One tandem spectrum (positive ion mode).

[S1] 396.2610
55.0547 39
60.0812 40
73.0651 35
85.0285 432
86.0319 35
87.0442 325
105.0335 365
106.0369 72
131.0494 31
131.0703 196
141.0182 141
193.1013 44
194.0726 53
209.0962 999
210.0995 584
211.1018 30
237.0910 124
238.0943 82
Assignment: By mass alone: 131.0703 C6H11O3+, 87.0442 C4H7O2+, 85.0285 C4H5O2+. Commonly read as 85.0285 (the acylcarnitine marker), though other structures fit. It comes off at 3.4 min.

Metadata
Organism or sample type: Homo sapiens
MS platform: Q Exactive
Clinical group: healthy
Method: C18 positive ESI, Q Exactive
Extract: methanol
Material: urine
Dataset: Amerindians UrbanizationGradient
